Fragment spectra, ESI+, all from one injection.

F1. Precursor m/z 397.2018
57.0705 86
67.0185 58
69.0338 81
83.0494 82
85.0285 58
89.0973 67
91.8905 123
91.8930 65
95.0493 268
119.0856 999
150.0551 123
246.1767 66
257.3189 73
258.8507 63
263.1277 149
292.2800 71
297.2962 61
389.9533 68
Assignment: Best ion formula, uncertain: C24H29O5+. Another ion of the same compound would help confirm this. Confidence 0.61. RT 340 s.
Peak assignments: m/z 263.1277 C15H19O4+ | m/z 119.0856 C9H11+ | m/z 95.0493 C6H7O+ | m/z 85.0285 C4H5O2+ | m/z 83.0494 C5H7O+ | m/z 69.0338 C4H5O+ | m/z 67.0185 C4H3O+ | m/z 57.0705 C4H9+

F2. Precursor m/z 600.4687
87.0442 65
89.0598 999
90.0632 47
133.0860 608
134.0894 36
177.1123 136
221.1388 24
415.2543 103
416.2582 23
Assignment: [M+NH4]+ of C30H62O10; probably Polidocanol, CCCCCCCCCCCCOCCOCCOCCOCCOCCOCCOCCOCCOCCO or a near isomer. Confidence 0.86. RT 340 s.
Peak assignments: m/z 415.2543 C18H39O10+ | m/z 177.1123 C8H17O4+ | m/z 133.0860 C6H13O3+ | m/z 89.0598 C4H9O2+ | m/z 87.0442 C4H7O2+
Ranked candidates for C30H62O10 [M+NH4]+: Polidocanol, CCCCCCCCCCCCOCCOCCOCCOCCOCCOCCOCCOCCOCCO (86%) | something else (14%)

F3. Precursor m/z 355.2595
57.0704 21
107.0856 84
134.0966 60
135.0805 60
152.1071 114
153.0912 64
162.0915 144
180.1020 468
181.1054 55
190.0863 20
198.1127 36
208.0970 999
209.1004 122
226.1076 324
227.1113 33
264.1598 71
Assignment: C19H35N2O4+; most likely C19H31NO4 as [M+NH4]+. No structure assigned. Some main peaks are unassigned, so the spectrum may be mixed. RT 342 s.

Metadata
Sample origin: Homo sapiens
MS platform: Q Exactive
Material: human milk
MassIVE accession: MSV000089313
